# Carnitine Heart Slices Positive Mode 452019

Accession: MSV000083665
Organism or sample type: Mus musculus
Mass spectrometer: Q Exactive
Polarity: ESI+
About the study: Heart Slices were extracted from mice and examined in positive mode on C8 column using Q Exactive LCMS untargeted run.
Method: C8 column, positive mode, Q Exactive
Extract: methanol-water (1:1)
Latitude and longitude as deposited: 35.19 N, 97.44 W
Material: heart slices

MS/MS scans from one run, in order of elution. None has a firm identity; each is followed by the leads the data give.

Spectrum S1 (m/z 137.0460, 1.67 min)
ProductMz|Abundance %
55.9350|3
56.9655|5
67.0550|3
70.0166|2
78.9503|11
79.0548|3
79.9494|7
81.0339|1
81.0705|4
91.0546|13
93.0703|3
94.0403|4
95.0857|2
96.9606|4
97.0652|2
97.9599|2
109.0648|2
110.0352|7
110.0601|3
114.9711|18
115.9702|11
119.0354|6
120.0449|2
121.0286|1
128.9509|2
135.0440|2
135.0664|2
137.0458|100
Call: Ion formula probably C5H5N4O+.

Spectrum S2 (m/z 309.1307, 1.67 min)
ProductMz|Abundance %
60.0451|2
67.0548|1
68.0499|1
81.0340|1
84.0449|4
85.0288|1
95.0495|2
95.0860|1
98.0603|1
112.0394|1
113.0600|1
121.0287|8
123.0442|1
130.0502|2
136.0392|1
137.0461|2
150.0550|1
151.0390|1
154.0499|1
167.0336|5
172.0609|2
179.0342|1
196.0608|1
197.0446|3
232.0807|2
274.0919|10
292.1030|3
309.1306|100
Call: Ion formula probably C11H21N2O8+. Confidence 0.80.
Structure candidates, most likely first: 5-N-Acetyl-2-deoxy-2,3-didehydro-neuraminic acid, CC(=O)NC1C(O)C=C(C(=O)O)OC1C(O)C(O)CO as [M+NH4]+ 9% | CC(=O)NC1C(O)CC(O)(C(=O)O)OC1C(O)C(O)CN as [M+H]+ 7% | something else 84%
Peaks: 60.0451: C2H6NO+ | 67.0548: C5H7+ | 68.0499: C4H6N+ | 81.0340: C5H5O+ | 84.0449: C4H6NO+ | 85.0288: C4H5O2+ | 95.0495: C6H7O+ | 95.0860: C7H11+ | 98.0603: C5H8NO+ | 112.0394: C5H6NO2+ | 113.0600: C6H9O2+ | 121.0287: C7H5O2+ | 123.0442: C7H7O2+ | 130.0502: C5H8NO3+ | 136.0392: C7H6NO2+ | 150.0550: C8H8NO2+ | 151.0390: C8H7O3+ | 154.0499: C7H8NO3+ | 167.0336: C8H7O4+ | 172.0609: C7H10NO4+ | 179.0342: C9H7O4+ | 196.0608: C9H10NO4+ | 197.0446: C9H9O5+ | 274.0919: C11H16NO7+ (loss of H2O + NH3) | 292.1030: C11H18NO8+ (loss of NH3) | 309.1306: C11H21N2O8+ precursor

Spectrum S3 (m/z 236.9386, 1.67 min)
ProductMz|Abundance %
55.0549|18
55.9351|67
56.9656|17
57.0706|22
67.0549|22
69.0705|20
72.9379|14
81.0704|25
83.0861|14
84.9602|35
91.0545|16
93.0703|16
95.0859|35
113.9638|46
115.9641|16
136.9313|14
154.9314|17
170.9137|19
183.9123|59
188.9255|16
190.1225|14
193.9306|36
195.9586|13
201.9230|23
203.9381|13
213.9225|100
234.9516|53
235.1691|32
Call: Likely inorganic or metal-containing ion. This scan alone may not settle the call. Confidence 0.78.

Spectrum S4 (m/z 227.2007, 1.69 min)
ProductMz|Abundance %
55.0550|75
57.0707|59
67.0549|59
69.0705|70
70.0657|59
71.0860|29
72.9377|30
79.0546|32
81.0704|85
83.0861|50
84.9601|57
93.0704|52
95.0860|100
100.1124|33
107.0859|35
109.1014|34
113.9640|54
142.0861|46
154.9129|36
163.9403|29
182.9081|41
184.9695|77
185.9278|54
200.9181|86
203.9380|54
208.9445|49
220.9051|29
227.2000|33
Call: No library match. No confident formula. Small ions: 109.1014 C8H13+, 95.0860 C7H11+, 83.0861 C6H11+, 81.0704 C6H9+, 71.0860 C5H11+, 69.0705 C5H9+, 67.0549 C5H7+, 57.0707 C4H9+, 55.0550 C4H7+.

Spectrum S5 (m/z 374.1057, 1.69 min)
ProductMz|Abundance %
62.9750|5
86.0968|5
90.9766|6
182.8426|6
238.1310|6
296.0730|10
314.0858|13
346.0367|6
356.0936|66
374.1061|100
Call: Ion formula C13H21NNaO10+; adduct and structure open. This scan alone may not settle the call.

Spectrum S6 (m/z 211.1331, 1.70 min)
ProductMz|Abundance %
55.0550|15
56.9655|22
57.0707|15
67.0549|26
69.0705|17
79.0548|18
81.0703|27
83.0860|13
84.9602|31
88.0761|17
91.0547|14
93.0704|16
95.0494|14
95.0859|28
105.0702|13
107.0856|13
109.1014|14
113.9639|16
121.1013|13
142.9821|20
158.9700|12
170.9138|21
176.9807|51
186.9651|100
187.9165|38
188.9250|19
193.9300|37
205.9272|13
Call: Ion formula probably C12H19O3+. Some main peaks are unassigned, so the spectrum may be mixed.

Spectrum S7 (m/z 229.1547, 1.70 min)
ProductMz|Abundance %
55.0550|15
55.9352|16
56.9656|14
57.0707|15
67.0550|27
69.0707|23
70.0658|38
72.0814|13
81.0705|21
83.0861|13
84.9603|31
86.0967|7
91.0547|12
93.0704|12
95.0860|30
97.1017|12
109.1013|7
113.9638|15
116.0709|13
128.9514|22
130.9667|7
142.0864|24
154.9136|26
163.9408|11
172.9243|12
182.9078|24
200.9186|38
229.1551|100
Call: Ion formula probably C11H21N2O3+. Confidence 0.53.
Peaks: 55.0550: C4H7+ | 57.0707: C4H9+ | 67.0550: C5H7+ | 69.0707: C5H9+ | 70.0658: C4H8N+ | 72.0814: C4H10N+ | 81.0705: C6H9+ | 83.0861: C6H11+ | 86.0967: C5H12N+ | 91.0547: C7H7+ | 93.0704: C7H9+ | 95.0860: C7H11+ | 97.1017: C7H13+ | 109.1013: C8H13+ | 116.0709: C5H10NO2+ | 142.0864: C7H12NO2+ (loss of C4H9NO) | 229.1551: C11H21N2O3+ precursor

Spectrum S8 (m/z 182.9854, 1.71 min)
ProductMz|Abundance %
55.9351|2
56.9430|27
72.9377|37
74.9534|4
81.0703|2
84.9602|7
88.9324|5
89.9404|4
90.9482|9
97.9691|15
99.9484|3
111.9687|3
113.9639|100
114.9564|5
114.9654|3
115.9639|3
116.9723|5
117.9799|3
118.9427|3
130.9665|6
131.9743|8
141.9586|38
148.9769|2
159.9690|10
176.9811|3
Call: Likely inorganic or metal-containing ion. Confidence 0.80.

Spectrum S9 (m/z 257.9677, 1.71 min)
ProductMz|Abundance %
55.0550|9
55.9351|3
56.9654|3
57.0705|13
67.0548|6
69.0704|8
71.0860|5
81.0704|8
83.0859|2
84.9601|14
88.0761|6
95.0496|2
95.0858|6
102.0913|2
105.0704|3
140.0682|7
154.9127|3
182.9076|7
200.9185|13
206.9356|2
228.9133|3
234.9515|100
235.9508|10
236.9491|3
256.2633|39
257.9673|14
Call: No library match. No confident formula. Small ions: 57.0705 C4H9+, 55.0550 C4H7+.

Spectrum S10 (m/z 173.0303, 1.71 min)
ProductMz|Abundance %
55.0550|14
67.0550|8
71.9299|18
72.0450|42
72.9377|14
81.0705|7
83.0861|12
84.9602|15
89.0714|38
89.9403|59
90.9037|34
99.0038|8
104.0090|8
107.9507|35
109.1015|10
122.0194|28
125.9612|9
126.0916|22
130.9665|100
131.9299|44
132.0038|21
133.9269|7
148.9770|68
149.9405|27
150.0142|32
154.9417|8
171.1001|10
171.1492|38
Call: Likely inorganic or metal-containing ion. Confidence 0.80.

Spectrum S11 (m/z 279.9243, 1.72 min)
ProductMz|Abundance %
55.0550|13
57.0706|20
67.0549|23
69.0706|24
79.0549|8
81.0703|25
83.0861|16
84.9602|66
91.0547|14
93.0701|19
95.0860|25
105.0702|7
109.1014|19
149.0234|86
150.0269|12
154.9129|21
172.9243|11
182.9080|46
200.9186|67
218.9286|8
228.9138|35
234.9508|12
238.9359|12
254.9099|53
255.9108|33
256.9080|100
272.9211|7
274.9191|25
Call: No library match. No confident formula. Small ions: 79.0549 C6H7+, 69.0706 C5H9+, 67.0549 C5H7+, 57.0706 C4H9+, 55.0550 C4H7+.

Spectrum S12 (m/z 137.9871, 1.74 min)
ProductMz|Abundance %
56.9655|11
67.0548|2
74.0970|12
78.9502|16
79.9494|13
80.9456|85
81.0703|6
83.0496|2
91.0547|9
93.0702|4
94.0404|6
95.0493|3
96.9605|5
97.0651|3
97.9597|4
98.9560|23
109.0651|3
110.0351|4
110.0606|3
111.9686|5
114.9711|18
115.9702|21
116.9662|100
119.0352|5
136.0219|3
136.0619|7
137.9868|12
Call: Likely inorganic or metal-containing ion. This scan alone may not settle the call. Confidence 0.78.

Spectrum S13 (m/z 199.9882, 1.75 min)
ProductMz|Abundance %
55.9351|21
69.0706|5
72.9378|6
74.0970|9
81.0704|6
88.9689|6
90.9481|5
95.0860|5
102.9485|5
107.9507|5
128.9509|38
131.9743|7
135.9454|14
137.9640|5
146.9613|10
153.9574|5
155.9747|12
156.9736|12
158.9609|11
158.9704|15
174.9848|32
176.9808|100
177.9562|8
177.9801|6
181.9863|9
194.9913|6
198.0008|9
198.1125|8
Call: Likely inorganic or metal-containing ion. Confidence 0.80.

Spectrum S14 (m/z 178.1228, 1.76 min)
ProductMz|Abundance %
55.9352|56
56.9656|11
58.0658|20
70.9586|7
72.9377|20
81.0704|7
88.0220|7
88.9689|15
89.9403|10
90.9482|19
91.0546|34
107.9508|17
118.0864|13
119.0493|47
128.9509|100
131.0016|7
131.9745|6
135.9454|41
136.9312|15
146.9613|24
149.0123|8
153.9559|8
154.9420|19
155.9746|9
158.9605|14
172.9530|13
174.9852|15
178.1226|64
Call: Ion formula probably C11H16NO+. This scan alone may not settle the call. Some main peaks are unassigned, so the spectrum may be mixed.

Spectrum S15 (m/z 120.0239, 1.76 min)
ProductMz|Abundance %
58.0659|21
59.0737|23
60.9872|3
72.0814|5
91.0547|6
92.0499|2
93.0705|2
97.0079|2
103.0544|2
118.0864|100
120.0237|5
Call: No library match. No confident formula.

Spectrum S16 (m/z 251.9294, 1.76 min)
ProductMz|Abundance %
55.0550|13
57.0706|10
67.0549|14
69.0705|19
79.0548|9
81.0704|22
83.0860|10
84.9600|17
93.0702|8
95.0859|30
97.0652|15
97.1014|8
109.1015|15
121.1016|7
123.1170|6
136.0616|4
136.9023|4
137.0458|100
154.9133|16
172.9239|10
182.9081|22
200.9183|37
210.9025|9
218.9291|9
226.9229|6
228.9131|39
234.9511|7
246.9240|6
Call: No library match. No confident formula.

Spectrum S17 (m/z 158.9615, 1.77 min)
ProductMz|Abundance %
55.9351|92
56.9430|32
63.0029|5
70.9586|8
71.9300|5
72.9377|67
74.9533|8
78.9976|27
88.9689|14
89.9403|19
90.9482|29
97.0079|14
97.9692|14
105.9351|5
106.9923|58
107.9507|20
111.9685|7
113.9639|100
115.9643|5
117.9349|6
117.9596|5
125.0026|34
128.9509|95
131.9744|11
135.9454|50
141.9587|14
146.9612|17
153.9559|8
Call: Likely inorganic or metal-containing ion. Confidence 0.80.

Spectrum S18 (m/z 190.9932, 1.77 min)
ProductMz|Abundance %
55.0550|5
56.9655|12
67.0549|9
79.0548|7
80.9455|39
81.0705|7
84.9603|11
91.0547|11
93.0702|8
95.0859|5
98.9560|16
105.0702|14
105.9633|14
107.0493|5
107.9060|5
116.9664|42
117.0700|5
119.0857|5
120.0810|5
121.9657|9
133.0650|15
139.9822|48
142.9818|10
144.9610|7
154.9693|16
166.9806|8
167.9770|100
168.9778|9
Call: Likely inorganic or metal-containing ion. Confidence 0.80.

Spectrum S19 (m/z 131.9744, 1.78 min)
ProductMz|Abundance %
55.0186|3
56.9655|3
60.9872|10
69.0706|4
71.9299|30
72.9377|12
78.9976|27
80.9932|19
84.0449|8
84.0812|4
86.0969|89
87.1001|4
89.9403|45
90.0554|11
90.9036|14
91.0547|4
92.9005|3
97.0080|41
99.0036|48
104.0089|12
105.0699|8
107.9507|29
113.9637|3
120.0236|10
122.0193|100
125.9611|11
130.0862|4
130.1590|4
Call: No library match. No confident formula.
